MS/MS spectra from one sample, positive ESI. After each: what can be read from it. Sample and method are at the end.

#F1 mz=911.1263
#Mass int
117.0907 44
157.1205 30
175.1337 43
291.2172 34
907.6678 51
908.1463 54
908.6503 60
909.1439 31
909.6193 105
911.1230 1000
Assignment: Small ions: 117.0907 C6H13O2+. It comes off at 8.5 min.

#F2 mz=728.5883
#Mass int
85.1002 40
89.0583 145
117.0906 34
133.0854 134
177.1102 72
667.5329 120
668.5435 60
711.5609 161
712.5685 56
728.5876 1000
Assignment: Tentatively CCCCCCCCCCCCCCCCCCOCCOCCOCCOCCOCCOCCOCCOCCOCCOCCO or a related isomer (C38H78O11, [M+NH4]+). Likely class: Organooxygen compounds. It comes off at 8.3 min.
Chance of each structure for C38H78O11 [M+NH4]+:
CCCCCCCCCCCCCCCCCCOCCOCCOCCOCCOCCOCCOCCOCCOCCOCCO 38%
not listed 62%
Peak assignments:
728.5876: C38H82NO11+ precursor
711.5609: C38H79O11+ (loss of NH3)
667.5329: C36H75O10+ (loss of C2H7NO)
117.0906: C6H13O2+
85.1002: C6H13+

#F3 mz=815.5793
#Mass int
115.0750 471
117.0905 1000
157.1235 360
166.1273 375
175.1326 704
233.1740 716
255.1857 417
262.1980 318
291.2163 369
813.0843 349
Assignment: Small ions: 117.0905 C6H13O2+, 115.0750 C6H11O2+. It comes off at 8.4 min.

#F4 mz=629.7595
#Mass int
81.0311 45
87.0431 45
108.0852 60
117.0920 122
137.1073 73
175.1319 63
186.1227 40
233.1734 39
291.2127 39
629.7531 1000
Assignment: Small ions: 137.1073 C8H13N2+, 87.0431 C4H7O2+. It comes off at 8.5 min.

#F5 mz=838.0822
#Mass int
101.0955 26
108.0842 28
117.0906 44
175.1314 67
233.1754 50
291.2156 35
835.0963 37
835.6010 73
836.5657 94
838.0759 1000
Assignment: Small ions: 117.0906 C6H13O2+. It comes off at 8.4 min.

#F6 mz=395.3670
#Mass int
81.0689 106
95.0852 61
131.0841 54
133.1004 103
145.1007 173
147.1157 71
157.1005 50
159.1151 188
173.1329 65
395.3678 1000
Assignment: Best ion formula, uncertain: C29H47+. It comes off at 8.3 min.
Chance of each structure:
Ikshusterol, CCC(CCC(C)C1CCC2C3C(O)C=C4CC(O)CCC4(C)C3CCC12C)C(C)C as [M+H-2H2O]+ 19%
Stigmast-4-ene-3,6-diol, CCC(CCC(C)C1CCC2C3CC(O)C4=CC(O)CCC4(C)C3CCC12C)C(C)C as [M+H-2H2O]+ 4%
CCC(CCC(C)C1CCC2C3C=CC4=CC=CCC4(C)C3CCC12C)C(C)C as [M+H]+ 4%
not listed 73%
Peak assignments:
395.3678: C29H47+ precursor
157.1005: C12H13+
147.1157: C11H15+
145.1007: C11H13+
133.1004: C10H13+
95.0852: C7H11+
81.0689: C6H9+

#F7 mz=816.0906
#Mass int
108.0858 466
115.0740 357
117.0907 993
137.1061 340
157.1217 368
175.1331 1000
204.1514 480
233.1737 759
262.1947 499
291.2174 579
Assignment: Small ions: 157.1217 C9H17O2+, 137.1061 C8H13N2+, 117.0907 C6H13O2+. It comes off at 8.4 min.

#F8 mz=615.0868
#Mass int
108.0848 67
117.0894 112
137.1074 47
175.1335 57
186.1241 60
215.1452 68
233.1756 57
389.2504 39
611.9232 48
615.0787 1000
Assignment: Small ions: 137.1074 C8H13N2+. It comes off at 8.5 min.

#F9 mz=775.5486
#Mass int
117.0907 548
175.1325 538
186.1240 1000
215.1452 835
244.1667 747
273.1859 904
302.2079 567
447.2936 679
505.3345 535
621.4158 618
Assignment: Small ions: 117.0907 C6H13O2+. It comes off at 8.3 min.

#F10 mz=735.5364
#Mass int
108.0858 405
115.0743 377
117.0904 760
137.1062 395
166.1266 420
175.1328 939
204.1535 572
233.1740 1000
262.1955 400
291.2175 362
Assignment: Small ions: 137.1062 C8H13N2+. It comes off at 8.2 min.

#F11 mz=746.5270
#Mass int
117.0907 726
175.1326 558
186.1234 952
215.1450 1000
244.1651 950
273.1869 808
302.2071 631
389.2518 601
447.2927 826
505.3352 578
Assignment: Small ions: 117.0907 C6H13O2+. It comes off at 8.2 min.

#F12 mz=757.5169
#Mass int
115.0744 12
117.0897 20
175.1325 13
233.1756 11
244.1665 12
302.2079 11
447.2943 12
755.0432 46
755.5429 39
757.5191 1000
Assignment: Unassigned. It comes off at 8.2 min.

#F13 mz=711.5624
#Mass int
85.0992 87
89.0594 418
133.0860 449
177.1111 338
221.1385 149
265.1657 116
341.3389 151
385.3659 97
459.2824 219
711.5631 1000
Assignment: Ion C38H79O11+, likely [M+H]+ of C38H78O11; structure open. Likely class: Organooxygen compounds. It comes off at 8.2 min.
Chance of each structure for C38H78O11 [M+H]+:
CCCCCCCCCCCCCCCCCCOCCOCCOCCOCCOCCOCCOCCOCCOCCOCCO 44%
not listed 56%
Peak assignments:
711.5631: C38H79O11+ precursor
385.3659: C24H49O3+
341.3389: C22H45O2+

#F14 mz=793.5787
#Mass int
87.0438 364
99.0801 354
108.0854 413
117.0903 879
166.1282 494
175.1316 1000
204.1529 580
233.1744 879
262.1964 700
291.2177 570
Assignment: Small ions: 99.0801 C6H11O+, 87.0438 C4H7O2+. It comes off at 8.5 min.

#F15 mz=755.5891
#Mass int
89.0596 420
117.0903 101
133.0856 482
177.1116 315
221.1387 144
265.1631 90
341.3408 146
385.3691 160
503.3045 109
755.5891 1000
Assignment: Tentatively CCCCCCCCCCCCCCCCCCOCCOCCOCCOCCOCCOCCOCCOCCOCCOCCOCCO or a related isomer (C40H82O12, [M+H]+). Likely class: Organooxygen compounds. It comes off at 8.2 min.
Chance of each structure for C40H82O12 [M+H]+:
CCCCCCCCCCCCCCCCCCOCCOCCOCCOCCOCCOCCOCCOCCOCCOCCOCCO 38%
not listed 62%
Peak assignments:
755.5891: C40H83O12+ precursor
503.3045: C22H47O12+
341.3408: C22H45O2+
265.1631: C12H25O6+
177.1116: C8H17O4+
133.0856: C6H13O3+
117.0903: C6H13O2+
89.0596: C4H9O2+

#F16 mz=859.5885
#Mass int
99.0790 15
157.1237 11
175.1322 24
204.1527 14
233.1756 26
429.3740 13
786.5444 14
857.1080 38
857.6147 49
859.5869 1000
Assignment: Unassigned. It comes off at 8.4 min.

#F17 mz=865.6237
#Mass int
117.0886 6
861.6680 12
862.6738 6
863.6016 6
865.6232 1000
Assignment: Best ion formula, uncertain: C44H90NaO14+. This ion alone may not settle the call. It comes off at 8.2 min.

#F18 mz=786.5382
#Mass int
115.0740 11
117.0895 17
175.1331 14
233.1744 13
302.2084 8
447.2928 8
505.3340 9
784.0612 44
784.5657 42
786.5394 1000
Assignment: Best ion formula, uncertain: C44H78NNaO7P+. This ion alone may not settle the call. It comes off at 8.3 min.

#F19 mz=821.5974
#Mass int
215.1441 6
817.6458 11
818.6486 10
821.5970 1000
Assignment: Best ion formula, uncertain: C42H86NaO13+. This ion alone may not settle the call. It comes off at 8.2 min.

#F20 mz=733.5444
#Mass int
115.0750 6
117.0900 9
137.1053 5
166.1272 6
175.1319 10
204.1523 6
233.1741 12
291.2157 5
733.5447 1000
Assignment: Tentatively CCCCCCCCCCCCCCCCCCOCCOCCOCCOCCOCCOCCOCCOCCOCCOCCO or a related isomer (C38H78O11, [M+Na]+). Likely class: Organooxygen compounds. This ion alone may not settle the call. It comes off at 8.2 min.
Peak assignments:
733.5447: C38H78NaO11+ precursor
291.2157: C15H31O5+
233.1741: C12H25O4+
175.1319: C9H19O3+
117.0900: C6H13O2+
115.0750: C6H11O2+

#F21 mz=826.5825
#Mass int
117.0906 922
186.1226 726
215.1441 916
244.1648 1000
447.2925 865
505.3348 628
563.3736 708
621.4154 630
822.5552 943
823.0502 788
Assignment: Small ions: 117.0906 C6H13O2+. It comes off at 8.4 min.

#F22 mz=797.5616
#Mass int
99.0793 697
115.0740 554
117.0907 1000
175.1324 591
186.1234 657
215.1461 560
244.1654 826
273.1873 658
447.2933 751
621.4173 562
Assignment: Small ions: 117.0907 C6H13O2+. It comes off at 8.3 min.

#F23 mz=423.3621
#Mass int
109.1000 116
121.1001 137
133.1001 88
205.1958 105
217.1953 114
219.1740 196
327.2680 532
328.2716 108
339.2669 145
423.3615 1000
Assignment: Ion C30H47O+, likely [M+H]+ of C30H46O; structure open. It comes off at 8.2 min.
Peak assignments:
423.3615: C30H47O+ precursor
339.2669: C24H35O+ (loss of C6H12)
327.2680: C23H35O+ (loss of C7H12)
219.1740: C15H23O+
217.1953: C16H25+
133.1001: C10H13+
121.1001: C9H13+
109.1000: C8H13+

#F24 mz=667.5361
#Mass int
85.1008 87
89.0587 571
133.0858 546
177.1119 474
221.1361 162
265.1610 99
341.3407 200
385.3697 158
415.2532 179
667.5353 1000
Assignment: Tentatively CCCCCCCCCCCCCCCCCCOCCOCCOCCOCCOCCOCCOCCOCCOCCO or a related isomer (C36H74O10, [M+H]+). It comes off at 8.3 min.
Chance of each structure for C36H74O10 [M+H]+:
CCCCCCCCCCCCCCCCCCOCCOCCOCCOCCOCCOCCOCCOCCOCCO 40%
not listed 60%
Peak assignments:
667.5353: C36H75O10+ precursor
415.2532: C18H39O10+
341.3407: C22H45O2+
85.1008: C6H13+

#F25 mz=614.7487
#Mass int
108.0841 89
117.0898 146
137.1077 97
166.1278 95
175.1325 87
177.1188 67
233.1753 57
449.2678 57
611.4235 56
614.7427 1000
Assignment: No confident match or formula. It comes off at 8.5 min.

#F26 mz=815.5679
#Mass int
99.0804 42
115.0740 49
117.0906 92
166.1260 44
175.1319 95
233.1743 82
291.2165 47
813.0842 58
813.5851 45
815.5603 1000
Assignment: Small ions: 117.0906 C6H13O2+, 99.0804 C6H11O+. It comes off at 8.4 min.

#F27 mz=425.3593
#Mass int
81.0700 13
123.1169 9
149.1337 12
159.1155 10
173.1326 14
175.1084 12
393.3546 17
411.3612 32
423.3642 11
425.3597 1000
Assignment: Ion formula C24H50NaO4+; adduct and structure open. This ion alone may not settle the call. It comes off at 8.4 min.

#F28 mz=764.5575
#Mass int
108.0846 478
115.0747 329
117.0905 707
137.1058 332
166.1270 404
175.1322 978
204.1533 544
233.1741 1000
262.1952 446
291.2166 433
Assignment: Best ion formula, uncertain: C44H79NO7P+. A better scan would help confirm this. It comes off at 8.4 min.
Peak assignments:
233.1741: C12H25O4+
175.1322: C9H19O3+
117.0905: C6H13O2+
115.0747: C6H11O2+

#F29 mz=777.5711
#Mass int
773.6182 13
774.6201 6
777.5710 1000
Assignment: Ion formula C40H82NaO12+; adduct and structure open. This ion alone may not settle the call. It comes off at 8.2 min.

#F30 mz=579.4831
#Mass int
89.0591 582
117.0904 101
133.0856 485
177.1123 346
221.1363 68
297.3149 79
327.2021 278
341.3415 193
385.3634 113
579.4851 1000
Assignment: Small ions: 133.0856 C6H13O3+, 117.0904 C6H13O2+, 89.0591 C4H9O2+. Possible markers: 133.0856 (polyethylene glycol unit), 89.0591 (polyethylene glycol unit). Ranked ion formulas (unconfirmed): C32H67O8+ (63% of fragment height). It comes off at 8.3 min.

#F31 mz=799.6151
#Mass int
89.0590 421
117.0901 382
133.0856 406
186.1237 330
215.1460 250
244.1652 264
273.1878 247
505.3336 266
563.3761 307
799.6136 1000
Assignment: Ion C42H87O13+, likely [M+H]+ of C42H86O13; structure open. It comes off at 8.2 min.

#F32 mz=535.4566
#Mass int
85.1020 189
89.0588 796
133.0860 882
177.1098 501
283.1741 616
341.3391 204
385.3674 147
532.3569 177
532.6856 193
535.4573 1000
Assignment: Best ion formula, uncertain: C30H63O7+. It comes off at 8.4 min.
Chance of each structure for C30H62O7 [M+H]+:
CCCCCCCCCCCCCCCCCCOCCOCCOCCOCCOCCOCCO 43%
not listed 57%
Peak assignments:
535.4573: C30H63O7+ precursor
385.3674: C24H49O3+
341.3391: C22H45O2+
283.1741: C12H27O7+

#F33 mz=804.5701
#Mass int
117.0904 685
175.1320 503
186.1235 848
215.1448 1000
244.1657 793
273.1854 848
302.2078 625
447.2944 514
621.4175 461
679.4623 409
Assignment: Small ions: 117.0904 C6H13O2+. It comes off at 8.5 min.

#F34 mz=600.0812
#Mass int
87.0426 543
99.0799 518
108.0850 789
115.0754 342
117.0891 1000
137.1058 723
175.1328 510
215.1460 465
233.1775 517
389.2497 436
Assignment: Small ions: 115.0754 C6H11O2+. It comes off at 8.5 min.
